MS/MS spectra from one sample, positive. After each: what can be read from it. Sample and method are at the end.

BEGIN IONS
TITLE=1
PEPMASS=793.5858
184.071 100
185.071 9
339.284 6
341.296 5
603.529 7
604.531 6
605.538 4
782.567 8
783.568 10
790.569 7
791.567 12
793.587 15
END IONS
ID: Ion formula probably C46H83NO7P+. What was isolated is the M+1 isotope of that ion. RT 964 s.

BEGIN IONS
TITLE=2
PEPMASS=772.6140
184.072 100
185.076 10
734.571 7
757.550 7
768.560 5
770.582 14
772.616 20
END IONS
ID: Likely the lipid PC O-36:2 (C44H86NO7P, [M+H]+). This scan alone may not settle the call. RT 967 s.

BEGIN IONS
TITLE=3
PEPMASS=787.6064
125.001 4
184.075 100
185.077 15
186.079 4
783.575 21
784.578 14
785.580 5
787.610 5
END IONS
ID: Ion formula probably C44H85NO8P+. Class: Glycerophospholipids. What was isolated is the M+1 isotope of that ion. RT 968 s.

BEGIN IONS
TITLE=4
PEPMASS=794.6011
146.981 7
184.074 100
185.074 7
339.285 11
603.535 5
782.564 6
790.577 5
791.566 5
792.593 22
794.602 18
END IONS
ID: Ion formula probably C46H85NO7P+. RT 978 s.
Peak formulas, by exact mass: 603.535 C39H71O4+ loss of C7H14NO3P | 794.602 C46H85NO7P+ precursor

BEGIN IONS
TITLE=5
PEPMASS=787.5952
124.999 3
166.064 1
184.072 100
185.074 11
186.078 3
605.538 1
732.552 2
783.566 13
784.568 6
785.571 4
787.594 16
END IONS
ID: Ion formula probably C43H84N2O8P+. Another ion of the same compound would help confirm this. RT 998 s.

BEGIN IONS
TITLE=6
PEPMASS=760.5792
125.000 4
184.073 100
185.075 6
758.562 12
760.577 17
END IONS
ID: C42H83NO8P+; most likely C42H82NO8P as [M+H]+. No structure assigned. Class: Glycerophospholipids. This scan alone may not settle the call. RT 999 s.

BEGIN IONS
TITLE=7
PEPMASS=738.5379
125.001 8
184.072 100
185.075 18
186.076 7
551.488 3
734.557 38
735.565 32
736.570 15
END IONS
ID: Ion formula probably C42H77NO7P+. Some main peaks are unassigned, so the spectrum may be mixed. RT 1009 s.

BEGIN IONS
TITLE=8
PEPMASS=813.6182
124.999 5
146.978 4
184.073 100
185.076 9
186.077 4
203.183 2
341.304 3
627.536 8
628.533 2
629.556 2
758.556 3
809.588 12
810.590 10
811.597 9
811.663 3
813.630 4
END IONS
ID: Ion formula probably C45H86N2O8P+. This scan alone may not settle the call. RT 1011 s.

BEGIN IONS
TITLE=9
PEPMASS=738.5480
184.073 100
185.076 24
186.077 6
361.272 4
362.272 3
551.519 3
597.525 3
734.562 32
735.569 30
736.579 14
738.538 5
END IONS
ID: Ion formula probably C42H77NO7P+. Some main peaks are unassigned, so the spectrum may be mixed. RT 1021 s.

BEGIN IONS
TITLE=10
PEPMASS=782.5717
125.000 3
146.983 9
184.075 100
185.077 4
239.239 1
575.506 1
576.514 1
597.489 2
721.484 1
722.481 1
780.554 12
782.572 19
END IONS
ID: Ion formula probably C44H81NO8P+. RT 1022 s.
Peak formulas, by exact mass: 146.983 C4H4O4P+ | 782.572 C44H81NO8P+ precursor

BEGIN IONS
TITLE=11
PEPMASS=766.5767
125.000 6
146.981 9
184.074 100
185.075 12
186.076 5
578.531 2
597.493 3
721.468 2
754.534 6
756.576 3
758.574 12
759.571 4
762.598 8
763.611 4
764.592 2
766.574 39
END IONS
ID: The ion is C44H81NO7P+. This scan alone may not settle the call. RT 1022 s.

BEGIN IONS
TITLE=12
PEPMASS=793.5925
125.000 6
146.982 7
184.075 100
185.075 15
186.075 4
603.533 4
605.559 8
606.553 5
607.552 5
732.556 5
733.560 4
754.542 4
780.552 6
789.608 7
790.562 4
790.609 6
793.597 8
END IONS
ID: A weak lead: PC O-38:6, C46H82NO7P, [M+H]+. What was isolated is the M+1 isotope of that ion. RT 1022 s.

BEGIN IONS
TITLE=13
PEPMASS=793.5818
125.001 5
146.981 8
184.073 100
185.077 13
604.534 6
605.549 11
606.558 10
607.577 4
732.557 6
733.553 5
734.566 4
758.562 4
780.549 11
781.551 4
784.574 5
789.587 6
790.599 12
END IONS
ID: A weak lead: PC 34:1;O2, C42H82NO10P, [M+H]+. What was isolated is the M+1 isotope of that ion. RT 1025 s.

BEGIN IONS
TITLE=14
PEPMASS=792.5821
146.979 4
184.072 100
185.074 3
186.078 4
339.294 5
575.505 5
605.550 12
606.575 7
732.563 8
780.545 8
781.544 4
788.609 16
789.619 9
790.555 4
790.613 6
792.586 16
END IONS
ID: C42H83NO10P+; most likely C42H82NO10P as [M+H]+. No structure assigned. Class: Glycerophospholipids. RT 1026 s.
Peak formulas, by exact mass: 575.505 C37H67O4+ | 605.550 C39H73O4+ loss of C3H10NO6P

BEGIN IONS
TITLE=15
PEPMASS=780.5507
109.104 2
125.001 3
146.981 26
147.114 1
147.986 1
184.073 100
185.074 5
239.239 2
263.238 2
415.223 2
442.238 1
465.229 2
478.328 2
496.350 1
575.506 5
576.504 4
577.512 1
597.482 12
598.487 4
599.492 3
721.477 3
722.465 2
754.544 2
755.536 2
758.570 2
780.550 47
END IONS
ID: Ion formula probably C42H80NNaO8P+. RT 1027 s.
Peak formulas, by exact mass: 146.981 C2H5NaO4P+ | 780.550 C42H80NNaO8P+ precursor

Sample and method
Source: Homo sapiens
Mass spectrometer: maXis
Study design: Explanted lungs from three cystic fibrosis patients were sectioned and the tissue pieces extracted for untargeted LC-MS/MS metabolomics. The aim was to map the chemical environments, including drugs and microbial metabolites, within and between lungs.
Material: lung tissue
Extract: ethyl acetate:methanol:water 2:2:1
Clinical group: cystic fibrosis
Study: Cystic Fibrosis Human lung tissue
